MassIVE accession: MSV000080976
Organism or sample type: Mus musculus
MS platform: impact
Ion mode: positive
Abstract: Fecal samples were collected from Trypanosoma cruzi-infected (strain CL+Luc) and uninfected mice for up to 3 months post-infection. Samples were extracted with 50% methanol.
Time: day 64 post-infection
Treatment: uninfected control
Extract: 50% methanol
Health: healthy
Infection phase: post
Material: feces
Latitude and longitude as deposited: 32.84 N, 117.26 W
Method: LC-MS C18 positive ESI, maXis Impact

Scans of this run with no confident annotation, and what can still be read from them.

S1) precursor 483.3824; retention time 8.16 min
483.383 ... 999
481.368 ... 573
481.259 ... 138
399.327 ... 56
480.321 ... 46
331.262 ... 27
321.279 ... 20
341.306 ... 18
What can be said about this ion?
Tentative composition C30H52NaO3+. A better scan would help confirm this.

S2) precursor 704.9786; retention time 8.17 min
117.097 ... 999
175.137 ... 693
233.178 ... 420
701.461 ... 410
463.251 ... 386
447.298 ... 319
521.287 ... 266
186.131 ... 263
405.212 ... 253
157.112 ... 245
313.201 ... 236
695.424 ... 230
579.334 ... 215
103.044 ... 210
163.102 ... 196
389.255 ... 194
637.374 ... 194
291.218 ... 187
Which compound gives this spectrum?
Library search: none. Candidate ion formulas, none certain: C18H21BrF2KN4O16+ (41% of fragment height). The first would be C18H21BrF2N4O16 as [M+K]+.

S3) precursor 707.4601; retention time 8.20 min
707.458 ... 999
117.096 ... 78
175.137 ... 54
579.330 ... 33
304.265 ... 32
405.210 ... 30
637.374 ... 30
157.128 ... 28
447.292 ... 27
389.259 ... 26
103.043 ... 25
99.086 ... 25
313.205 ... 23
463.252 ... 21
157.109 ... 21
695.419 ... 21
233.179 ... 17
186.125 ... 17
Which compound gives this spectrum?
Tentative composition C34H68NaO13+. A better scan would help confirm this.

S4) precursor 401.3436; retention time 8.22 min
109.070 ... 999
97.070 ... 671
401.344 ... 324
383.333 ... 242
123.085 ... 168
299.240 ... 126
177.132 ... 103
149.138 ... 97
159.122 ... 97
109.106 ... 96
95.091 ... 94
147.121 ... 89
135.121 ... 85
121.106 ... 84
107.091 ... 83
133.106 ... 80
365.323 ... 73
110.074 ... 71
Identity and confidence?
Ion C27H45O2+, likely [M+H]+ of C27H44O2; structure open. Some main peaks are unassigned, so the spectrum may be mixed.

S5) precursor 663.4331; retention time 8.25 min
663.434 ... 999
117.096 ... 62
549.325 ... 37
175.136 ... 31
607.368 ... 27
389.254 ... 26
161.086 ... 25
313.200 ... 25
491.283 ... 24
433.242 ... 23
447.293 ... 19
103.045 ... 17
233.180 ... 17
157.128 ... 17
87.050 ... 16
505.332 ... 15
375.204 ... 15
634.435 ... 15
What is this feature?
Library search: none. Formula: undetermined. Losses from the precursor: C4H8 to 607.368.

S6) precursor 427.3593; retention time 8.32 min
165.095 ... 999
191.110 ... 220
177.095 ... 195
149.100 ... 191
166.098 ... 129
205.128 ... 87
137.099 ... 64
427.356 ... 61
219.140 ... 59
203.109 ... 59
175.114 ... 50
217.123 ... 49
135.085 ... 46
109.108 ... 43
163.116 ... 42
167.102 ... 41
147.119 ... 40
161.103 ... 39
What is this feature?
The ion is C29H47O2+. A better scan would help confirm this. Some main peaks are unassigned, so the spectrum may be mixed.

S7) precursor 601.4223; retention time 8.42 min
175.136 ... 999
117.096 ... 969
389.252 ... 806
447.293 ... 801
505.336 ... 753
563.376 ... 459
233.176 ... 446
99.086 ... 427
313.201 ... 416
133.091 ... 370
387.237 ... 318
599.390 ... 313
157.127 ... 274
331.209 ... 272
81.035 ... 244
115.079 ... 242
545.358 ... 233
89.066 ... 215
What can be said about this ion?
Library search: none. Formula: undetermined. Losses from the precursor: C4H8 to 545.358.

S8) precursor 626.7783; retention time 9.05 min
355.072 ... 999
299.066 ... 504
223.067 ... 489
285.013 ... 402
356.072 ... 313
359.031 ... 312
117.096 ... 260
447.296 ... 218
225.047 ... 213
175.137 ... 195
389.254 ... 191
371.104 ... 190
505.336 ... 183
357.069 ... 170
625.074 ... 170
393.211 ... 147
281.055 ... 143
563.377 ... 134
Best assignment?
Likely siloxane background ion. Estimated probability 0.95.

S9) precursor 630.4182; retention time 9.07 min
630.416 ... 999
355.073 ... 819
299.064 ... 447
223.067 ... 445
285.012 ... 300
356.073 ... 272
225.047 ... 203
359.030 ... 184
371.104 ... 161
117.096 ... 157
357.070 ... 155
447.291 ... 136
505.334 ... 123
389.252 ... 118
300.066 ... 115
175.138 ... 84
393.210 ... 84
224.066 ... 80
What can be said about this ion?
Likely siloxane background ion. Estimated probability 0.95.

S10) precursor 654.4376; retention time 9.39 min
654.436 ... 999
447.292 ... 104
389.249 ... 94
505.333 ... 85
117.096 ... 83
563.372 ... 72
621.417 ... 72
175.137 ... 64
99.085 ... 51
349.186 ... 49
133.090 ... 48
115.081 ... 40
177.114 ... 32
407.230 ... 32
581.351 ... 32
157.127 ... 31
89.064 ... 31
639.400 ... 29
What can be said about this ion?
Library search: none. Formula: undetermined. Losses from the precursor: C3H9NO2 to 563.372.

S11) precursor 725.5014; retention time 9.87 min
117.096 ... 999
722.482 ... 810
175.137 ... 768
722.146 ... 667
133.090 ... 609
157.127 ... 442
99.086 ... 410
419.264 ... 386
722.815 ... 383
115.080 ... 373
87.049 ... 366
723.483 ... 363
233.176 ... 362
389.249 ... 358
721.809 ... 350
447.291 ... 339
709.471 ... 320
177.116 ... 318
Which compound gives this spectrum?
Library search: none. Formula: undetermined.

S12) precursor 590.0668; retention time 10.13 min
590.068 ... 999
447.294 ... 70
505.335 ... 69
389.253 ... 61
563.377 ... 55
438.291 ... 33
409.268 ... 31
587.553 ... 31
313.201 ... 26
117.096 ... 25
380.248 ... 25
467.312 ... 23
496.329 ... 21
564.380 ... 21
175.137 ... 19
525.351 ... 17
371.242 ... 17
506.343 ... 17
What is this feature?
Likely inorganic or metal-containing ion. A better scan would help confirm this. Estimated probability 0.78.

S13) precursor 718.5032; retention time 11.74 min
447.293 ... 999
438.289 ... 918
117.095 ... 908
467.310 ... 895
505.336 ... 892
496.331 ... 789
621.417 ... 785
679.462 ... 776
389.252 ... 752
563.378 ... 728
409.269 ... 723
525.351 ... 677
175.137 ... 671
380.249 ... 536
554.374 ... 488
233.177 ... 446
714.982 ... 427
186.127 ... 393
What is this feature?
Tentative composition C34H72NO14+. The call may need more than this one scan.

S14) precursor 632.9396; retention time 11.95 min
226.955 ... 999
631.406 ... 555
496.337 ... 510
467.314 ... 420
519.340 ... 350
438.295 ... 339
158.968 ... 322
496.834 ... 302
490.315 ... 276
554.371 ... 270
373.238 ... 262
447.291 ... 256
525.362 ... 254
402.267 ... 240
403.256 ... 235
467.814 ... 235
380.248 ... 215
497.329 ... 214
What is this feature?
Likely inorganic or metal-containing ion. A better scan would help confirm this. Estimated probability 0.75.

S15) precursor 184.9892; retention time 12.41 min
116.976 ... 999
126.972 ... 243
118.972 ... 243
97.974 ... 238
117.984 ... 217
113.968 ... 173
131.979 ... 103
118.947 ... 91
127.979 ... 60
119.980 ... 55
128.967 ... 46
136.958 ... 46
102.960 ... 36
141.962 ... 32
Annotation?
Likely inorganic or metal-containing ion. Estimated probability 0.80.

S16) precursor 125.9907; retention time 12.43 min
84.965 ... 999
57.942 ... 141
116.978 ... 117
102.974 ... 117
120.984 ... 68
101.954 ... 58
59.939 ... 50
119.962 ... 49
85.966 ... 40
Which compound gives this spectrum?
Likely inorganic or metal-containing ion. Estimated probability 0.80.

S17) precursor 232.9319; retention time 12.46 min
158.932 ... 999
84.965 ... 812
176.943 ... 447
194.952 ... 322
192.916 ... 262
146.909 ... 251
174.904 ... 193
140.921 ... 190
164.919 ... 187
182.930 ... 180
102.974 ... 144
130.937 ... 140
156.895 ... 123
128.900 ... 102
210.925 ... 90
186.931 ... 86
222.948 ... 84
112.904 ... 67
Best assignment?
Likely inorganic or metal-containing ion. Estimated probability 0.80.

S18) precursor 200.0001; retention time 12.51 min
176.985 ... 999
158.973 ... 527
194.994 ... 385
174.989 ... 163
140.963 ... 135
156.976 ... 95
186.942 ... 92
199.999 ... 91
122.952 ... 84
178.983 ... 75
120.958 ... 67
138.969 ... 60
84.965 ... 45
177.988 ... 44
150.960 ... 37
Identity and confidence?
Likely inorganic or metal-containing ion. Estimated probability 0.80.
